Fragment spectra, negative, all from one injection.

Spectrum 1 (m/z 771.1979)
  (609.146;100) <C27H29O16- (C6H10O5 lost)>
  (283.025;68)
  (284.032;56) <C15H8O6-•>
  (255.030;55)
  (285.040;39) <C15H9O6->
  (610.149;20)
  (447.093;15) <C21H19O11->
  (227.035;14) <C13H7O4->
  (446.085;7)
  (256.034;6)
  (151.004;6)
  (88.988;5) <C2HO4->
  (286.044;4)
  (771.201;4) <precursor>
  (175.040;3)
  (160.017;3)
Call: [M-H]- of C33H40O21; a weak lead is O=c1c(OC2OC(CO)C(OC3OC(CO)C(O)C(O)C3O)C(O)C2O)c(-c2ccc(O)cc2)oc2cc(OC3OC(CO)C(O)C(O)C3O)cc(O)c12 or something close to it. Class: Flavonoids. (p = 0.52). CE 27.5.
Candidates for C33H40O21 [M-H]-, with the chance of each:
  Kaempferol 3-sophoroside-7-glucoside, O=c1c(OC2OC(CO)C(O)C(O)C2OC2OC(CO)C(O)C(O)C2O)c(-c2ccc(O)cc2)oc2cc(OC3OC(CO)C(O)C(O)C3O)cc(O)c12: 0.20
  O=c1c(OC2OC(CO)C(OC3OC(CO)C(O)C(O)C3O)C(O)C2O)c(-c2ccc(O)cc2)oc2cc(OC3OC(CO)C(O)C(O)C3O)cc(O)c12: 0.11
  Kaempferol 3,7,4'-O-triglucoside, O=c1c(OC2OC(CO)C(O)C(O)C2O)c(-c2ccc(OC3OC(CO)C(O)C(O)C3O)cc2)oc2cc(OC3OC(CO)C(O)C(O)C3O)cc(O)c12: 0.05
  Kaempferol 3-gentiobioside-7-glucoside, O=c1c(OC2OC(COC3OC(CO)C(O)C(O)C3O)C(O)C(O)C2O)c(-c2ccc(O)cc2)oc2cc(OC3OC(CO)C(O)C(O)C3O)cc(O)c12: 0.04
  not listed: 0.60

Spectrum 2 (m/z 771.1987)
  (285.040;100) <C15H9O6->
  (609.146;42) <C27H29O16- (C6H10O5 lost)>
  (283.025;38)
  (255.030;27)
  (771.198;18) <precursor>
  (284.032;16)
  (447.092;13)
  (286.044;9)
  (610.149;7)
  (227.035;7) <C13H7O4->
  (446.084;4)
  (151.004;3)
Call: [M-H]- of C33H40O21; a weak lead is O=c1c(OC2OC(CO)C(OC3OC(CO)C(O)C(O)C3O)C(O)C2O)c(-c2ccc(O)cc2)oc2cc(OC3OC(CO)C(O)C(O)C3O)cc(O)c12 or something close to it. Class: Flavonoids. (p = 0.52). CE 27.5.
Candidates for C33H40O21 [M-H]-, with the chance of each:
  Kaempferol 3-sophoroside-7-glucoside, O=c1c(OC2OC(CO)C(O)C(O)C2OC2OC(CO)C(O)C(O)C2O)c(-c2ccc(O)cc2)oc2cc(OC3OC(CO)C(O)C(O)C3O)cc(O)c12: 0.20
  O=c1c(OC2OC(CO)C(OC3OC(CO)C(O)C(O)C3O)C(O)C2O)c(-c2ccc(O)cc2)oc2cc(OC3OC(CO)C(O)C(O)C3O)cc(O)c12: 0.11
  Kaempferol 3,7,4'-O-triglucoside, O=c1c(OC2OC(CO)C(O)C(O)C2O)c(-c2ccc(OC3OC(CO)C(O)C(O)C3O)cc2)oc2cc(OC3OC(CO)C(O)C(O)C3O)cc(O)c12: 0.05
  Kaempferol 3-gentiobioside-7-glucoside, O=c1c(OC2OC(COC3OC(CO)C(O)C(O)C3O)C(O)C(O)C2O)c(-c2ccc(O)cc2)oc2cc(OC3OC(CO)C(O)C(O)C3O)cc(O)c12: 0.04
  not listed: 0.60

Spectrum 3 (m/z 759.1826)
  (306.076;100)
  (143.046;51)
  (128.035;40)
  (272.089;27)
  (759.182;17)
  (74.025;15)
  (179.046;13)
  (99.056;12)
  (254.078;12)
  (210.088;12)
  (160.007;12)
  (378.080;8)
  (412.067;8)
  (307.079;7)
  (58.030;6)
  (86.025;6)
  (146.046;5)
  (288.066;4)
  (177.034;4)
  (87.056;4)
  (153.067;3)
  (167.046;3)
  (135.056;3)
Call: Low-mass fragments fit 146.046 C5H8NO4-, 143.046 C5H7N2O3-, 128.035 C5H6NO3-, 99.056 C4H7N2O-, 86.025 C3H4NO2-, 74.025 C2H4NO2-, 58.030 C2H4NO-. No confident formula. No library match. CE 27.5.

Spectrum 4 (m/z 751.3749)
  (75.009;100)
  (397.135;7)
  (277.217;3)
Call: Formula candidates: C35H59O17- 0.60. If C35H59O17-: fragment formulas: 397.135 C15H25O12-, 75.009 C2H3O3-. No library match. CE 27.5.

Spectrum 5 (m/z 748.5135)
  (712.537;100) <C40H74NO9- (HCl lost)>
  (713.539;29)
  (89.024;26) <C3H5O3->
  (59.014;25) <C2H3O2->
  (71.014;22) <C3H3O2->
  (748.513;21) <precursor>
  (532.472;18)
  (119.035;15) <C4H7O4->
  (101.025;13) <C4H5O3->
  (550.480;10)
  (179.056;10) <C6H11O6->
  (113.024;9) <C5H5O3->
  (278.249;5) <C18H32NO->
  (533.476;5)
  (225.222;5)
  (271.227;4) <C16H31O3->
Call: Tentatively the lipid HexCer 34:2;O3 (C40H75NO9, [M+Cl]-). (p = 0.54). CE 27.5.

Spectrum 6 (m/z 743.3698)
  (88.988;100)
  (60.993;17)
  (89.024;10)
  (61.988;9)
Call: Low-mass fragments fit 89.024 C3H5O3-. Formula candidates: C46H51N2O7- 0.16. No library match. CE 27.5.

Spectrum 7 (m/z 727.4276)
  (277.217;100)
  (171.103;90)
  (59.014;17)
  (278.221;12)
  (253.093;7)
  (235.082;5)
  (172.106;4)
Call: Formula candidates: C38H63O13- 0.89. If C38H63O13-: peaks explained: 277.217 C18H29O2-, 253.093 C9H17O8-, 235.082 C9H15O7-, 171.103 C9H15O3-, 59.014 C2H3O2-. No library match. CE 27.5.

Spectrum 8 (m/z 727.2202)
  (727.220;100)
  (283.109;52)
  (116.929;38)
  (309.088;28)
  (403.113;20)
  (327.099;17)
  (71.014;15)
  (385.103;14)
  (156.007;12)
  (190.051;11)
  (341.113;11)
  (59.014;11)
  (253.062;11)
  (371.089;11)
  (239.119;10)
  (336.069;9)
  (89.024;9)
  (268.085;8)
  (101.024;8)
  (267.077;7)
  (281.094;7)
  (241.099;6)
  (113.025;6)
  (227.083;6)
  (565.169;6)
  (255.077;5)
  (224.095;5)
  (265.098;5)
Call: Losses from the precursor: C6H10O5 to 565.169. Low-mass fragments fit 113.025 C5H5O3-, 101.024 C4H5O3-, 89.024 C3H5O3-, 71.014 C3H3O2-, 59.014 C2H3O2-. Commonly read as 89.024 (lactate), though other structures fit. No confident formula. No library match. CE 27.5.

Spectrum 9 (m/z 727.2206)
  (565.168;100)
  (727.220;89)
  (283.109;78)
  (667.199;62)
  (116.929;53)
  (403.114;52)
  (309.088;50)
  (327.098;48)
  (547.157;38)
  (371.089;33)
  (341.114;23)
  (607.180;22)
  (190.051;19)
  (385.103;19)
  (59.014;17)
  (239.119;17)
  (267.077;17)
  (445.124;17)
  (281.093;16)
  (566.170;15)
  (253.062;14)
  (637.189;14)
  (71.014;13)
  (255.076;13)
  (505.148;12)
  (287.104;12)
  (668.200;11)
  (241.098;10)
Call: Losses from the precursor: C2H4O2 to 667.199, C6H10O5 to 565.168, C6H12O6 to 547.157, C12H20O10 to 403.114. Low-mass fragments fit 71.014 C3H3O2-, 59.014 C2H3O2-. No confident formula. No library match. CE 27.5.

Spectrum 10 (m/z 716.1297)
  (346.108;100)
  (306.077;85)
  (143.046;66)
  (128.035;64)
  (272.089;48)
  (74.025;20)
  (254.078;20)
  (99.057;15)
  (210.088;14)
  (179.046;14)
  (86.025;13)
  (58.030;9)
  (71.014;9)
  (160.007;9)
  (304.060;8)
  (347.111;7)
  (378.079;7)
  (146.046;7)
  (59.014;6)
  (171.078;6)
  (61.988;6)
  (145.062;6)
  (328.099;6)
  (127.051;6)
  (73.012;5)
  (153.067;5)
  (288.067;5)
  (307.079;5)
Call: Low-mass fragments fit 171.078 C7H11N2O3-, 146.046 C5H8NO4-, 145.062 C5H9N2O3-, 143.046 C5H7N2O3-, 128.035 C5H6NO3-, 127.051 C5H7N2O2-, 99.057 C4H7N2O-, 86.025 C3H4NO2-, 74.025 C2H4NO2-, 71.014 C3H3O2-, 59.014 C2H3O2-, 58.030 C2H4NO-. Commonly read as 74.025 (glycinate), though other structures fit. No confident formula. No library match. CE 27.5.

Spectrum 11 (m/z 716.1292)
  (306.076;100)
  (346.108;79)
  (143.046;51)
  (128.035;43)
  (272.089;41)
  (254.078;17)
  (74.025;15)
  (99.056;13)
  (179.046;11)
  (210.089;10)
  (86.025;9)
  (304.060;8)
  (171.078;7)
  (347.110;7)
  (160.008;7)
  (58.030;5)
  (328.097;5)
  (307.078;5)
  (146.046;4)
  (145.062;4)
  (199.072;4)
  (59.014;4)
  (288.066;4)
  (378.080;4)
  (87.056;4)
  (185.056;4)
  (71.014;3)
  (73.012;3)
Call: Low-mass fragments fit 171.078 C7H11N2O3-, 143.046 C5H7N2O3-, 128.035 C5H6NO3-, 99.056 C4H7N2O-, 86.025 C3H4NO2-, 74.025 C2H4NO2-, 58.030 C2H4NO-. Commonly read as 74.025 (glycinate), though other structures fit. No confident formula. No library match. CE 27.5.

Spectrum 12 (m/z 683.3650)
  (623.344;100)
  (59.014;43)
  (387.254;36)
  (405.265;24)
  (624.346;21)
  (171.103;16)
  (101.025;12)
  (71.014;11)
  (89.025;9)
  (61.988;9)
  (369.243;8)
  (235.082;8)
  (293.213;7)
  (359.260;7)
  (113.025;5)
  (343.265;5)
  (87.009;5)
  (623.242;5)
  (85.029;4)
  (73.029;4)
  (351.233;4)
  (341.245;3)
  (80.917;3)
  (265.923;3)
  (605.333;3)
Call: Losses from the precursor: C2H4O2 to 623.344. Formula candidates: C35H55O13- 0.88. If C35H55O13-: fragments: 623.344 C33H51O11-, 405.265 C24H37O5-, 387.254 C24H35O4-, 359.260 C23H35O3-, 343.265 C23H35O2-, 293.213 C18H29O3-, 235.082 C9H15O7-, 171.103 C9H15O3-, 113.025 C5H5O3-, 101.025 C4H5O3-, 89.025 C3H5O3-, 87.009 C3H3O3-, 85.029 C4H5O2-, 73.029 C3H5O2-, 71.014 C3H3O2-, 59.014 C2H3O2-. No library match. CE 27.5.

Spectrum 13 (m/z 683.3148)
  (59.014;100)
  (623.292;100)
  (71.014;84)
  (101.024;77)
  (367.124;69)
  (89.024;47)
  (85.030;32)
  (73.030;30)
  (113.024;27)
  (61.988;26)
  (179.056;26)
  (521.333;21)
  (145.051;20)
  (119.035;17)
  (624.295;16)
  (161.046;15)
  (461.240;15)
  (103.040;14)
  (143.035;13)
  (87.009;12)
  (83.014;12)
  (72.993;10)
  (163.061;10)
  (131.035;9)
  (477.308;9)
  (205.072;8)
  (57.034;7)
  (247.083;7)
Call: Formula candidates: C30H51O17- 0.51. If C30H51O17-: peaks explained: 623.292 C28H47O15-, 521.333 C26H49O10-, 477.308 C24H45O9-, 461.240 C22H37O10-, 367.124 C14H23O11-, 247.083 C10H15O7-, 205.072 C8H13O6-, 179.056 C6H11O6-, 163.061 C6H11O5-, 161.046 C6H9O5-, 145.051 C6H9O4-, 143.035 C6H7O4-, 131.035 C5H7O4-, 119.035 C4H7O4-, 113.024 C5H5O3-, 103.040 C4H7O3-, 101.024 C4H5O3-, 89.024 C3H5O3-, 87.009 C3H3O3-, 85.030 C4H5O2-, 83.014 C4H3O2-, 73.030 C3H5O2-, 72.993 C2HO3-, 71.014 C3H3O2-, 59.014 C2H3O2-, 57.034 C3H5O-. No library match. CE 27.5.

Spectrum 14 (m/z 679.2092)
  (175.040;100) <C10H7O3->
  (160.017;75)
  (132.022;21)
  (193.051;20) <C10H9O4->
  (559.167;15) <C24H31O15- (C4H8O4 lost)>
  (179.056;14) <C6H11O6->
  (134.037;12) <C8H6O2-•>
  (71.014;11) <C3H3O2->
  (89.024;10) <C3H5O3->
  (59.014;10) <C2H3O2->
  (101.024;10) <C4H5O3->
  (217.051;6) <C12H9O4->
  (113.024;5) <C5H5O3->
  (235.061;5) <C12H11O5->
  (119.035;5) <C4H7O4->
  (176.044;5)
  (161.046;4)
  (679.211;4) <precursor>
  (221.066;4)
  (161.020;3)
  (383.119;3)
Call: [M-H]- of C28H40O19; a weak lead is COc1cc(C=CC(=O)OC2OC(CO)C(O)C(O)C2OC2OC(COC3OC(CO)C(O)C(O)C3O)C(O)C(O)C2O)ccc1O or something close to it. Class: Cinnamic acids and derivatives. (p = 0.52). CE 27.5.

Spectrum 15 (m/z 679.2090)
  (175.040;100) <C10H7O3->
  (160.017;92)
  (132.022;26)
  (193.051;23) <C10H9O4->
  (559.167;18) <C24H31O15- (C4H8O4 lost)>
  (71.014;14) <C3H3O2->
  (134.037;14) <C8H6O2-•>
  (161.046;14) <C6H9O5->
  (101.024;13) <C4H5O3->
  (59.014;10) <C2H3O2->
  (179.056;9) <C6H11O6->
  (89.024;8) <C3H5O3->
  (73.029;7) <C3H5O2->
  (235.061;7) <C12H11O5->
  (113.025;7) <C5H5O3->
  (217.050;6) <C12H9O4->
  (679.208;6) <precursor>
  (383.121;4) <C14H23O12->
  (85.030;4) <C4H5O2->
  (176.044;4)
  (161.020;4)
  (221.066;4)
  (143.035;3)
  (119.035;3)
Call: [M-H]- of C28H40O19; a weak lead is COc1cc(C=CC(=O)OC2OC(CO)C(O)C(O)C2OC2OC(COC3OC(CO)C(O)C(O)C3O)C(O)C(O)C2O)ccc1O or something close to it. Class: Cinnamic acids and derivatives. (p = 0.52). CE 27.5.

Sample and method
Organism listed for the study: Allium macrostemon
Acquired on: Q Exactive
Study: Reference metabolome of Allium macrostemon, several tissues, redundant spectra removed
